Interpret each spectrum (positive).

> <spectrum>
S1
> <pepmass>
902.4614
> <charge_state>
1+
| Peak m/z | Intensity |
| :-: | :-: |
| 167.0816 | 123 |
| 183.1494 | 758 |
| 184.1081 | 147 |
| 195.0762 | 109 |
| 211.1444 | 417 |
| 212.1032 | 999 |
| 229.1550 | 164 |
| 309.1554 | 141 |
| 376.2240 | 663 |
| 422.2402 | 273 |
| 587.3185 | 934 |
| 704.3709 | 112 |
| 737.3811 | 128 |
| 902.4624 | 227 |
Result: Ion C42H64N9O13+, likely [M+H]+ of C42H63N9O13; structure open. Elutes at 5.1 min.
Peak formulas, by exact mass: m/z 167.0816 C8H11N2O2+; m/z 183.1494 C10H19N2O+; m/z 184.1081 C8H14N3O2+; m/z 195.0762 C9H11N2O3+; m/z 211.1444 C11H19N2O2+; m/z 212.1032 C9H14N3O3+; m/z 229.1550 C11H21N2O3+; m/z 737.3811 C33H53N8O11+; m/z 902.4624 precursor

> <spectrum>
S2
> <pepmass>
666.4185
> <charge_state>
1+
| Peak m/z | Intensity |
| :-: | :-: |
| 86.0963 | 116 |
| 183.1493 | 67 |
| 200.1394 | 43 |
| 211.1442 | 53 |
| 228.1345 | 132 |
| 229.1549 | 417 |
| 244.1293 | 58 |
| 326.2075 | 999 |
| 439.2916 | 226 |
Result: Ion C32H56N7O8+, likely [M+H]+ of C32H55N7O8; structure open. Elutes at 5.1 min.
Peak formulas, by exact mass: m/z 86.0963 C5H12N+; m/z 183.1493 C10H19N2O+; m/z 200.1394 C9H18N3O2+; m/z 211.1442 C11H19N2O2+; m/z 228.1345 C10H18N3O3+; m/z 229.1549 C11H21N2O3+; m/z 244.1293 C10H18N3O4+; m/z 439.2916 C22H39N4O5+

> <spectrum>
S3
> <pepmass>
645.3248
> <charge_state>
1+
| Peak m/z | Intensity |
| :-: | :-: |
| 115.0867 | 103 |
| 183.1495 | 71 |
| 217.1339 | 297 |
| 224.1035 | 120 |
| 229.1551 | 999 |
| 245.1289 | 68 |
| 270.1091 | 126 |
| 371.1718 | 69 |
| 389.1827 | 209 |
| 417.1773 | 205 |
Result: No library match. Tentative formulas, best first: C31H45N6O9+ (100% of fragment height). Small ions: 115.0867 C5H11N2O+. Elutes at 5.1 min.

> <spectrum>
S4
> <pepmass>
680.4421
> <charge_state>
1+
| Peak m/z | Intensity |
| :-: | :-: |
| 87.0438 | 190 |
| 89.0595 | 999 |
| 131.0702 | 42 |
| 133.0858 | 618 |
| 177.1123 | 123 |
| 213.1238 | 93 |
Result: Tentatively OCCOCCOCCOCCOCCOCCOCCCCOCCOCCOCCOCCOCCOCCOCCO or a related isomer (C30H62O15, [M+NH4]+). Likely class: Organooxygen compounds. Elutes at 5.1 min.
Peak formulas, by exact mass: m/z 87.0438 C4H7O2+; m/z 89.0595 C4H9O2+; m/z 131.0702 C6H11O3+; m/z 133.0858 C6H13O3+; m/z 177.1123 C8H17O4+
Chance of each structure for C30H62O15 [M+NH4]+: CCOCCOCCOCCOCCOCCOCCOCCOCCOCCOCCOCCOCCOCCOCCO: 30%; OCCOCCOCCOCCOCCOCCOCCCCOCCOCCOCCOCCOCCOCCOCCO: 17%; not listed: 53%

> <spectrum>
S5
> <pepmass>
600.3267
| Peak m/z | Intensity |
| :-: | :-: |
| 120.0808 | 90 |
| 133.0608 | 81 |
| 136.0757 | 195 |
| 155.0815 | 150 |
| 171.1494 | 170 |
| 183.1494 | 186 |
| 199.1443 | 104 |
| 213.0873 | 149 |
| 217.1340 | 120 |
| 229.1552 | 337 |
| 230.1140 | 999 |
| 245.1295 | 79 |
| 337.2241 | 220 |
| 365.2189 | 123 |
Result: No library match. No formula scored well. Small ions: 171.1494 C9H19N2O+, 155.0815 C7H11N2O2+, 136.0757 C8H10NO+, 120.0808 C8H10N+. Possible markers: 136.0757 (tyrosine immonium). Elutes at 5.2 min.

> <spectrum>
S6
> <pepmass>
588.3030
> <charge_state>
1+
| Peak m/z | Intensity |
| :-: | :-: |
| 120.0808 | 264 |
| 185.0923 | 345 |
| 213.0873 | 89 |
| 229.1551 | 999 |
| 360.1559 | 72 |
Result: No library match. No formula scored well. Small ions: 120.0808 C8H10N+. Possible markers: 120.0808 (phenylalanine immonium). Elutes at 5.2 min.

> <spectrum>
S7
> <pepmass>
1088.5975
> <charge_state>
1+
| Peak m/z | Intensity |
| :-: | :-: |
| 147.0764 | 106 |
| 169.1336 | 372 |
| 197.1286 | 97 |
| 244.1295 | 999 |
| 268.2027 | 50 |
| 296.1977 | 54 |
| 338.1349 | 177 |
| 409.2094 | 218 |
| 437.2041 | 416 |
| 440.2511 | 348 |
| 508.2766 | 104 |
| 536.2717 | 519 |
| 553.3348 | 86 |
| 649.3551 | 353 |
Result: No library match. No formula scored well. Small ions: 169.1336 C9H17N2O+, 147.0764 C5H11N2O3+. Elutes at 5.2 min.

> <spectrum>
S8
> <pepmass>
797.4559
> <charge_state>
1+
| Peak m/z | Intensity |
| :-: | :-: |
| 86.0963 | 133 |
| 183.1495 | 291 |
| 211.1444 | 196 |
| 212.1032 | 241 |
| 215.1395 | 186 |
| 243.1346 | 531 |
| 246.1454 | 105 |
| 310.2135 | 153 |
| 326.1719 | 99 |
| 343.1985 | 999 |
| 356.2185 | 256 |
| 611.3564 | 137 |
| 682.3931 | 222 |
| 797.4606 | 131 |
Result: Ion C40H61N8O9+, likely [M+H]+ of C40H60N8O9; structure open. A better scan would help confirm this. Elutes at 5.2 min.
Peak formulas, by exact mass: m/z 86.0963 C5H12N+; m/z 183.1495 C10H19N2O+; m/z 211.1444 C11H19N2O2+; m/z 212.1032 C9H14N3O3+; m/z 215.1395 C10H19N2O3+; m/z 797.4606 precursor

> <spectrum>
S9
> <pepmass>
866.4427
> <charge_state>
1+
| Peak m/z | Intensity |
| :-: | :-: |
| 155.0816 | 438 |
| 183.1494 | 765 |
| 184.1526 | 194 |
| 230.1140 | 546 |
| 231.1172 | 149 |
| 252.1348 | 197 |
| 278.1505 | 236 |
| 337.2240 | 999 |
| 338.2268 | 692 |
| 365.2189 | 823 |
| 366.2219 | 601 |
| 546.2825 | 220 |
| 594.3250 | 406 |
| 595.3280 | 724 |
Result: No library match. No formula scored well. Small ions: 155.0816 C7H11N2O2+. Elutes at 5.2 min.

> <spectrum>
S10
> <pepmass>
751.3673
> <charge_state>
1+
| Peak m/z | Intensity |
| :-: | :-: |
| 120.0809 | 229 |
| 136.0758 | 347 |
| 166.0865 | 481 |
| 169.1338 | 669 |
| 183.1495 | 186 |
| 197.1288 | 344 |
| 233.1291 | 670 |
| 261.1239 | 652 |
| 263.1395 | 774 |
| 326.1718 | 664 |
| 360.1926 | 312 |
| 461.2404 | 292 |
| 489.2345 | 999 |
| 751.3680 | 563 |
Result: Tentatively CC(C)C(NC(=O)C1CCCN1C(=O)C(N)Cc1ccc(O)cc1)C(=O)NC(CCC(=O)O)C(=O)N1CCCC1C(=O)NC(Cc1ccccc1)C(=O)O or a related isomer (C38H50N6O10, [M+H]+). Likely class: Carboxylic acids and derivatives. Elutes at 5.2 min.
Peak formulas, by exact mass: m/z 120.0809 C8H10N+; m/z 136.0758 C8H10NO+; m/z 166.0865 C9H12NO2+; m/z 169.1338 C9H17N2O+; m/z 183.1495 C10H19N2O+; m/z 197.1288 C10H17N2O2+; m/z 233.1291 C13H17N2O2+; m/z 261.1239 C14H17N2O3+; m/z 263.1395 C14H19N2O3+; m/z 326.1718 C15H24N3O5+; m/z 360.1926 C19H26N3O4+; m/z 461.2404 C23H33N4O6+; m/z 489.2345 C24H33N4O7+; m/z 751.3680 precursor
Chance of each structure for C38H50N6O10 [M+H]+: CC(C)C(NC(=O)C1CCCN1C(=O)C(N)Cc1ccc(O)cc1)C(=O)NC(CCC(=O)O)C(=O)N1CCCC1C(=O)NC(Cc1ccccc1)C(=O)O: 46%; not listed: 54%

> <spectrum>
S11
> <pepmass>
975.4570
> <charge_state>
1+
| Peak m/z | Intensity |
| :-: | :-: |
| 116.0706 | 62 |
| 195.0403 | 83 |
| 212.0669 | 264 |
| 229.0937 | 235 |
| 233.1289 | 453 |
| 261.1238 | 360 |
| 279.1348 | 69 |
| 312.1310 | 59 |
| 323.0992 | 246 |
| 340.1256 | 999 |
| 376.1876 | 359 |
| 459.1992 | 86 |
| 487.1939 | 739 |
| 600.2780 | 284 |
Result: Best ion formula, uncertain: C47H63N10O13+. Elutes at 5.2 min.
Peak formulas, by exact mass: m/z 116.0706 C5H10NO2+; m/z 195.0403 C8H7N2O4+; m/z 233.1289 C13H17N2O2+; m/z 261.1238 C14H17N2O3+

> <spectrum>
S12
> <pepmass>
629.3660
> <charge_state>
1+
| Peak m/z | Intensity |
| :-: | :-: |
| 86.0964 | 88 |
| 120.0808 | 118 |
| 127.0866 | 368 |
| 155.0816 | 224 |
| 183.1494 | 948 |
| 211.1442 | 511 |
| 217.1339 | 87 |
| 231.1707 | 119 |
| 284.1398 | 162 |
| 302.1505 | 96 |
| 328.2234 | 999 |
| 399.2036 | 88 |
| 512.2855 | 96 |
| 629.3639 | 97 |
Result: Tentatively CCC(C)C(NC(=O)C1CCCN1C(=O)C(Cc1ccccc1)NC(=O)C1CCCN1C(=O)CN)C(=O)NC(C(=O)O)C(C)C or a related isomer (C32H48N6O7, [M+H]+). Likely class: Polypeptides. Elutes at 5.2 min.
Peak formulas, by exact mass: m/z 86.0964 C5H12N+; m/z 120.0808 C8H10N+; m/z 127.0866 C6H11N2O+; m/z 155.0816 C7H11N2O2+; m/z 183.1494 C10H19N2O+; m/z 211.1442 C11H19N2O2+; m/z 217.1339 C13H17N2O+; m/z 231.1707 C11H23N2O3+; m/z 284.1398 C16H18N3O2+; m/z 302.1505 C16H20N3O3+; m/z 328.2234 C16H30N3O4+; m/z 399.2036 C21H27N4O4+; m/z 512.2855 C27H38N5O5+; m/z 629.3639 precursor
Chance of each structure for C32H48N6O7 [M+H]+: CCC(C)C(NC(=O)C1CCCN1C(=O)C(Cc1ccccc1)NC(=O)C1CCCN1C(=O)CN)C(=O)NC(C(=O)O)C(C)C: 42%; CC(C)CC(NC(=O)C1CCCN1C(=O)C(Cc1ccccc1)NC(=O)C1CCCN1C(=O)CN)C(=O)NC(C(=O)O)C(C)C (in silico): 7%; not listed: 51%

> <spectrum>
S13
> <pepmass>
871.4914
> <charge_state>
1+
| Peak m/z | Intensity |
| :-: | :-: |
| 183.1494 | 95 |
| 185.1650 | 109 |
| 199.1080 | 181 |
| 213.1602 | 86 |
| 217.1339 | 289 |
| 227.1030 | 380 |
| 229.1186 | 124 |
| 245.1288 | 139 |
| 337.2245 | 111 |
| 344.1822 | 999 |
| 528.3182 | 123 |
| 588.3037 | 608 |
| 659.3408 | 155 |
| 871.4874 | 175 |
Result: Ion C43H67N8O11+, likely [M+H]+ of C43H66N8O11; structure open. Elutes at 5.2 min.
Peak formulas, by exact mass: m/z 183.1494 C10H19N2O+; m/z 185.1650 C10H21N2O+; m/z 199.1080 C9H15N2O3+; m/z 213.1602 C11H21N2O2+; m/z 217.1339 C13H17N2O+; m/z 245.1288 C14H17N2O2+; m/z 588.3037 C29H42N5O8+; m/z 871.4874 precursor

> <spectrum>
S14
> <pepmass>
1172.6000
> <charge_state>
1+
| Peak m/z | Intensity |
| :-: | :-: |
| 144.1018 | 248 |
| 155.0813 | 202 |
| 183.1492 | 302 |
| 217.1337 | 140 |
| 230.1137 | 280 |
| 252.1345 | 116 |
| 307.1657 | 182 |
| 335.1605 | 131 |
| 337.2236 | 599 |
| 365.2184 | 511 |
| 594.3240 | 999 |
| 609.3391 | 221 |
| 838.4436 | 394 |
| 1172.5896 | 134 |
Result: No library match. No formula scored well. Small ions: 155.0813 C7H11N2O2+, 144.1018 C7H14NO2+. Elutes at 5.3 min.

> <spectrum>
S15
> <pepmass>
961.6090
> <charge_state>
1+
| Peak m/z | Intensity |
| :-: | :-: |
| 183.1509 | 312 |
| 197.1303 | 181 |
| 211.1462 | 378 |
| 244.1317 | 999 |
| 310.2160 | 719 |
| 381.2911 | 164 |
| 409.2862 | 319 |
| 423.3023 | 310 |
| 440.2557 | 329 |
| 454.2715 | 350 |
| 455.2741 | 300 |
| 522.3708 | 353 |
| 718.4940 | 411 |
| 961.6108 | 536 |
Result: Best ion formula, uncertain: C47H81N10O11+. Elutes at 5.3 min.
Peak formulas, by exact mass: m/z 244.1317 C13H16N4O+•; m/z 310.2160 C21H28NO+; m/z 381.2911 C25H37N2O+; m/z 409.2862 C26H37N2O2+; m/z 718.4940 C35H68N5O10+; m/z 961.6108 precursor

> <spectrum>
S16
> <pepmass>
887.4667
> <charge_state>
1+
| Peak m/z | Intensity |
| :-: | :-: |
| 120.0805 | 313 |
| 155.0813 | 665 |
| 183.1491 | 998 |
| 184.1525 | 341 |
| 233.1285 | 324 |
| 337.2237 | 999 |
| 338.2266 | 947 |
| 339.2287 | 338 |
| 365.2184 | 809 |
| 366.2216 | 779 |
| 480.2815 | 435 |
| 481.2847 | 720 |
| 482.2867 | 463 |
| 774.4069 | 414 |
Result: Best ion formula, uncertain: C46H63N8O10+. Elutes at 5.3 min.
Peak formulas, by exact mass: m/z 120.0805 C8H10N+; m/z 155.0813 C7H11N2O2+; m/z 183.1491 C10H19N2O+; m/z 233.1285 C13H17N2O2+; m/z 337.2237 C17H29N4O3+; m/z 366.2216 C27H28N+; m/z 481.2847 C32H37N2O2+; m/z 774.4069 C42H56N5O9+
Chance of each structure for C46H62N8O10 [M+H]+: CCC(C)C(NC(=O)C1CCCN1C(=O)CNC(=O)C1CCCN1C(=O)C(Cc1ccccc1)NC(=O)C1CCCN1C(=O)C(N)Cc1ccc(O)cc1)C(=O)N1CCCC1C(=O)O: 15%; not listed: 85%

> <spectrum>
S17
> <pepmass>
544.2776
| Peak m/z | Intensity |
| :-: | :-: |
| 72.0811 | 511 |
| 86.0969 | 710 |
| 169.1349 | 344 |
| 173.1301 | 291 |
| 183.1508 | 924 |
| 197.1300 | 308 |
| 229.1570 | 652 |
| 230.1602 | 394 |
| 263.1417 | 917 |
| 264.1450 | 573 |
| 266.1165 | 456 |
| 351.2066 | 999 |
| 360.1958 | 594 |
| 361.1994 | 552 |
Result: Ion C27H38N5O7+, likely [M+H]+ of C27H37N5O7; structure open. A better scan would help confirm this. Elutes at 5.3 min.
Peak formulas, by exact mass: m/z 72.0811 C4H10N+; m/z 86.0969 C5H12N+; m/z 229.1570 C14H19N3+•; m/z 230.1602 C9H20N5O2+; m/z 263.1417 C17H17N3+•; m/z 351.2066 C22H27N2O2+; m/z 360.1958 C24H26NO2+
Chance of each structure for C27H37N5O7 [M+H]+: CCC(C)C(NC(=O)C1CCCN1C(=O)CNC(=O)C1CCC(=O)N1)C(=O)NC(Cc1ccccc1)C(=O)O (in silico): 17%; not listed: 83%

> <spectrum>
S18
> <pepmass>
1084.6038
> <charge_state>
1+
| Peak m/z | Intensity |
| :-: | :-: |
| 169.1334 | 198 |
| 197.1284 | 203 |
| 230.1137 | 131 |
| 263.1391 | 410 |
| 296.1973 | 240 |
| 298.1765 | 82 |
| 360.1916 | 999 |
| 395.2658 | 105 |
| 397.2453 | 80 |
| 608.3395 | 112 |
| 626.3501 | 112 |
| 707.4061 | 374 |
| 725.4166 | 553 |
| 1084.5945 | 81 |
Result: Tentatively CC(C)C(NC(=O)C(NC(=O)C1CCCN1C(=O)C(NC(=O)C(CCC(N)=O)NC(=O)C(N)C(C)O)C(C)O)C(C)C)C(=O)NC(C(=O)N1CCCC1C(=O)N1CCCC1C(=O)NC(Cc1ccccc1)C(=O)O)C(C)C or a related isomer (C52H81N11O14, [M+H]+). Likely class: Carboxylic acids and derivatives. Elutes at 5.3 min.
Peak formulas, by exact mass: m/z 169.1334 C9H17N2O+; m/z 197.1284 C10H17N2O2+; m/z 230.1137 C9H16N3O4+; m/z 263.1391 C14H19N2O3+; m/z 296.1973 C15H26N3O3+; m/z 1084.5945 precursor
Chance of each structure for C52H81N11O14 [M+H]+: CC(C)C(NC(=O)C(NC(=O)C1CCCN1C(=O)C(NC(=O)C(CCC(N)=O)NC(=O)C(N)C(C)O)C(C)O)C(C)C)C(=O)NC(C(=O)N1CCCC1C(=O)N1CCCC1C(=O)NC(Cc1ccccc1)C(=O)O)C(C)C: 35%; not listed: 65%

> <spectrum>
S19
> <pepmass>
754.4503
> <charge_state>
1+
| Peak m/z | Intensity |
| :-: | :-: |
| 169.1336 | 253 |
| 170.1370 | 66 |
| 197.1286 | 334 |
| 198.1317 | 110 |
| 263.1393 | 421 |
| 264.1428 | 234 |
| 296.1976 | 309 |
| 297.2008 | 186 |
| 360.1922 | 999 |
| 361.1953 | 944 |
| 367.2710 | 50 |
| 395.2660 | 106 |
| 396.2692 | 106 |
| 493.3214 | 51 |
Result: Ion C39H60N7O8+, likely [M+H]+ of C39H59N7O8; structure open. Elutes at 5.3 min.
Peak formulas, by exact mass: m/z 169.1336 C9H17N2O+; m/z 197.1286 C10H17N2O2+; m/z 263.1393 C14H19N2O3+; m/z 296.1976 C15H26N3O3+; m/z 361.1953 C28H25+; m/z 367.2710 C19H35N4O3+; m/z 395.2660 C20H35N4O4+
Chance of each structure for C39H59N7O8 [M+H]+: CC(C)C(N)C(=O)N1CCCC1C(=O)NC(C(=O)NC(C(=O)N1CCCC1C(=O)N1CCCC1C(=O)NC(Cc1ccccc1)C(=O)O)C(C)C)C(C)C (in silico): 12%; not listed: 88%

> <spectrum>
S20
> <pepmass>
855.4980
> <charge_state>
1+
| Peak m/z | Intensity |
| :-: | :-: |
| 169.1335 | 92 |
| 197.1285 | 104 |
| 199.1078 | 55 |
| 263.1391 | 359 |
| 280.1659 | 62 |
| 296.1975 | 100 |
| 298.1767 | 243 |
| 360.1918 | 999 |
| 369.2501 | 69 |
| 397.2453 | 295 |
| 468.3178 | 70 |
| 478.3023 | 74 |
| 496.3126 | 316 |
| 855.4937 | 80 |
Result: Tentatively CC(C)C(NC(=O)C(NC(=O)C1CCCN1C(=O)C(N)C(C)O)C(C)C)C(=O)NC(C(=O)N1CCCC1C(=O)N1CCCC1C(=O)NC(Cc1ccccc1)C(=O)O)C(C)C or a related isomer (C43H66N8O10, [M+H]+). Likely class: Polypeptides. Elutes at 5.3 min.
Peak formulas, by exact mass: m/z 169.1335 C9H17N2O+; m/z 197.1285 C10H17N2O2+; m/z 199.1078 C9H15N2O3+; m/z 263.1391 C14H19N2O3+; m/z 280.1659 C14H22N3O3+; m/z 296.1975 C15H26N3O3+; m/z 855.4937 precursor
Chance of each structure for C43H66N8O10 [M+H]+: CC(C)C(NC(=O)C(NC(=O)C1CCCN1C(=O)C(N)C(C)O)C(C)C)C(=O)NC(C(=O)N1CCCC1C(=O)N1CCCC1C(=O)NC(Cc1ccccc1)C(=O)O)C(C)C: 64%; not listed: 36%

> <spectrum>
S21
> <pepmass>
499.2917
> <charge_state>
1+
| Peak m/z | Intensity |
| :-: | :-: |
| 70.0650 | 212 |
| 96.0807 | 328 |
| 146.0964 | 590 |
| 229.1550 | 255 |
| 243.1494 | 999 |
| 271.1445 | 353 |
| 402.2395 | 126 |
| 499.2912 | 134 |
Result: Ion C27H39N4O5+, likely [M+H]+ of C27H38N4O5; structure open. Elutes at 5.3 min.
Peak formulas, by exact mass: m/z 70.0650 C4H8N+; m/z 96.0807 C6H10N+; m/z 146.0964 C10H12N+; m/z 229.1550 C11H21N2O3+; m/z 243.1494 C15H19N2O+; m/z 271.1445 C16H19N2O2+; m/z 402.2395 C22H32N3O4+ (loss of C5H7NO); m/z 499.2912 precursor

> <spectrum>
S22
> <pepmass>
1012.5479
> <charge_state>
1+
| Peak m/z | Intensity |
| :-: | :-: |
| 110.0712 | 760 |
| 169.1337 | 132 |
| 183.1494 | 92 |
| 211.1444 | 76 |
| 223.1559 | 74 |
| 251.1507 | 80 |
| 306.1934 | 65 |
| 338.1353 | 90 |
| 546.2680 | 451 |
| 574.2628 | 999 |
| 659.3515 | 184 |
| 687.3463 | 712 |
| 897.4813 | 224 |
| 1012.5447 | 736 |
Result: Ion C48H74N11O13+, likely [M+H]+ of C48H73N11O13; structure open. Elutes at 5.3 min.
Peak formulas, by exact mass: m/z 110.0712 C5H8N3+; m/z 169.1337 C9H17N2O+; m/z 183.1494 C10H19N2O+; m/z 211.1444 C11H19N2O2+; m/z 223.1559 C11H19N4O+; m/z 251.1507 C12H19N4O2+; m/z 306.1934 C15H24N5O2+; m/z 897.4813 C43H65N10O11+; m/z 1012.5447 precursor

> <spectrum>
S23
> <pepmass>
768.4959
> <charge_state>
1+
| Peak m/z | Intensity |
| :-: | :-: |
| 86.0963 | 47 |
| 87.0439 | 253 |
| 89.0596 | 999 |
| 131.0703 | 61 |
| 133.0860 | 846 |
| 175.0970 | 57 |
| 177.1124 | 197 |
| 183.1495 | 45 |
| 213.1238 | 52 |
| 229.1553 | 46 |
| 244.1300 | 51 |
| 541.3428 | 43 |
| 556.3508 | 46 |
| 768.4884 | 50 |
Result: Ion C34H74NO17+, likely [M+NH4]+ of C34H70O17; structure open. Likely class: Organooxygen compounds. Elutes at 5.3 min.
Peak formulas, by exact mass: m/z 87.0439 C4H7O2+; m/z 89.0596 C4H9O2+; m/z 131.0703 C6H11O3+; m/z 133.0860 C6H13O3+; m/z 175.0970 C8H15O4+; m/z 177.1124 C8H17O4+; m/z 768.4884 precursor
Chance of each structure for C34H70O17 [M+NH4]+: CCC(CO)(COCCOCCOCCOCCOCCOCCOCCO)COCCOCCOCCOCCOCCOCCOCCO (in silico): 7%; CCC(COCCOCCOCCOCCO)(COCCOCCOCCOCCOCCO)COCCOCCOCCOCCOCCO (in silico): 4%; not listed: 89%

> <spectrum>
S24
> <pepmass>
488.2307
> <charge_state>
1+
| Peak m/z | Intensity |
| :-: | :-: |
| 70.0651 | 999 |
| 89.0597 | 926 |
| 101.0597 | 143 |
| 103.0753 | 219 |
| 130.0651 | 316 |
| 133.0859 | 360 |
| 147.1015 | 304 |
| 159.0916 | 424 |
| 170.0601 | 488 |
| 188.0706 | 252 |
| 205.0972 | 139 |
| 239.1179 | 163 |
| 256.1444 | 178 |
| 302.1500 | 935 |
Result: Tentatively NC(Cc1c[nH]c2ccccc12)C(=O)N1CCCC1C(=O)NC(Cc1c[nH]c2ccccc12)C(=O)O or a related isomer (C27H29N5O4, [M+H]+). Elutes at 5.3 min.
Peak formulas, by exact mass: m/z 70.0651 C4H8N+; m/z 101.0597 C5H9O2+; m/z 103.0753 C5H11O2+; m/z 130.0651 C9H8N+; m/z 147.1015 C7H15O3+; m/z 159.0916 C10H11N2+; m/z 170.0601 C11H8NO+; m/z 188.0706 C11H10NO2+; m/z 205.0972 C11H13N2O2+; m/z 239.1179 C15H15N2O+; m/z 256.1444 C15H18N3O+; m/z 302.1500 C16H20N3O3+
Chance of each structure for C27H29N5O4 [M+H]+: NC(Cc1c[nH]c2ccccc12)C(=O)N1CCCC1C(=O)NC(Cc1c[nH]c2ccccc12)C(=O)O: 60%; O=C(O)C(Cc1c[nH]c2ccccc12)NC(=O)C(Cc1c[nH]c2ccccc12)NC(=O)C1CCCN1: 5%; not listed: 35%

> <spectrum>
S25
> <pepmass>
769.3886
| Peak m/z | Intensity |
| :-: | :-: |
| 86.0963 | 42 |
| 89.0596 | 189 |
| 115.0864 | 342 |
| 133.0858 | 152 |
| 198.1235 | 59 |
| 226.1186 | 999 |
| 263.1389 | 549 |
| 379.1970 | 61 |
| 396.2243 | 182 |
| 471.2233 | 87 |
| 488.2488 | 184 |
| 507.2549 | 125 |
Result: Best ion formula, uncertain: C37H53N8O10+. Elutes at 5.4 min.
Peak formulas, by exact mass: m/z 86.0963 C5H12N+; m/z 115.0864 C5H11N2O+; m/z 198.1235 C9H16N3O2+; m/z 226.1186 C10H16N3O3+; m/z 263.1389 C14H19N2O3+

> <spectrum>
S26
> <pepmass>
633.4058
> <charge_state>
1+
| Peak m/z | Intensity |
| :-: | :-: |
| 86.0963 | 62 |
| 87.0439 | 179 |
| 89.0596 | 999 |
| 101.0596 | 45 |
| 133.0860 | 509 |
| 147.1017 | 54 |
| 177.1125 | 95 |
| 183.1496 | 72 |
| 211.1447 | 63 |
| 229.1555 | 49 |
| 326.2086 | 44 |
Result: Best ion formula, uncertain: C29H61O14+. Likely class: Organooxygen compounds. Elutes at 5.4 min.
Peak formulas, by exact mass: m/z 87.0439 C4H7O2+; m/z 89.0596 C4H9O2+; m/z 101.0596 C5H9O2+; m/z 133.0860 C6H13O3+; m/z 147.1017 C7H15O3+; m/z 177.1125 C8H17O4+

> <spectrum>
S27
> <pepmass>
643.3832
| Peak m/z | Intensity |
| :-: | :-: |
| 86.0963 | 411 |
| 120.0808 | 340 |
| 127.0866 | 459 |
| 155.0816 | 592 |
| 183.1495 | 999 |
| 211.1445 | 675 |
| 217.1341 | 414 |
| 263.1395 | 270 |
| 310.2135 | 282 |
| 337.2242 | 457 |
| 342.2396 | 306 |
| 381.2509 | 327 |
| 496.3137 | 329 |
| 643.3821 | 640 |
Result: Ion C33H51N6O7+, likely [M+H]+ of C33H50N6O7; structure open. Likely class: Polypeptides. Elutes at 5.4 min.
Peak formulas, by exact mass: m/z 86.0963 C5H12N+; m/z 120.0808 C8H10N+; m/z 127.0866 C6H11N2O+; m/z 155.0816 C7H11N2O2+; m/z 183.1495 C10H19N2O+; m/z 211.1445 C11H19N2O2+; m/z 217.1341 C13H17N2O+; m/z 263.1395 C14H19N2O3+; m/z 310.2135 C16H28N3O3+; m/z 337.2242 C17H29N4O3+; m/z 342.2396 C17H32N3O4+; m/z 496.3137 C24H42N5O6+; m/z 643.3821 precursor
Chance of each structure for C33H50N6O7 [M+H]+: CCC(C)C(NC(=O)C1CCCN1C(=O)C(Cc1ccccc1)NC(=O)C1CCCN1C(=O)CN)C(=O)NC(CC(C)C)C(=O)O: 14%; CCC(C)C(NC(=O)C(NC(=O)C1CCCN1C(=O)C(Cc1ccccc1)NC(=O)C1CCCN1C(=O)CN)C(C)CC)C(=O)O: 9%; CC(C)CC(NC(=O)C(CC(C)C)NC(=O)C1CCCN1C(=O)C(Cc1ccccc1)NC(=O)C1CCCN1C(=O)CN)C(=O)O (in silico): 4%; not listed: 73%

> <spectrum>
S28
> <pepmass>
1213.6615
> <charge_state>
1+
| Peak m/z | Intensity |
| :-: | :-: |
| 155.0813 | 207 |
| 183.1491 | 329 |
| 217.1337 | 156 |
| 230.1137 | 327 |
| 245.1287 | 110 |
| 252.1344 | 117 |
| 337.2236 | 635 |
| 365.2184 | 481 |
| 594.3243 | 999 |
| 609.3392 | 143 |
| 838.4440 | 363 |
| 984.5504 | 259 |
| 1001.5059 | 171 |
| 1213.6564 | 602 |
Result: Composition C61H89N12O14+; not identified further. Elutes at 5.4 min.
Peak formulas, by exact mass: m/z 155.0813 C7H11N2O2+; m/z 183.1491 C10H19N2O+; m/z 217.1337 C13H17N2O+; m/z 230.1137 C9H16N3O4+; m/z 245.1287 C14H17N2O2+; m/z 252.1344 C12H18N3O3+; m/z 337.2236 C17H29N4O3+; m/z 1213.6564 precursor

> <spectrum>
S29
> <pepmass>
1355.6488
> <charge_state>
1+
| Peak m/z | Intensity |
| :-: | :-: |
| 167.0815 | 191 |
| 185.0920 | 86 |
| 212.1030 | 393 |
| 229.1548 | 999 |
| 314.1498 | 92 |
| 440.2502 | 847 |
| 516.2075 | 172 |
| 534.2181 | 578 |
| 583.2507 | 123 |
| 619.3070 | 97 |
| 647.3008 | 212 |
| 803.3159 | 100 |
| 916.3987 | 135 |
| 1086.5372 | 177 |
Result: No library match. No formula scored well. Small ions: 167.0815 C8H11N2O2+. Elutes at 5.4 min.

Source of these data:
Source: Escherichia coli
Instrument: Orbitrap ID-X
Study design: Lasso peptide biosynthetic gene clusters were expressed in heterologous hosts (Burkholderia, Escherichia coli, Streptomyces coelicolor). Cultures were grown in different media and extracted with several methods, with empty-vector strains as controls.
Extract: XAD resin
Medium: LB
Method: Orbitrap ID-X LC-MS/MS
Data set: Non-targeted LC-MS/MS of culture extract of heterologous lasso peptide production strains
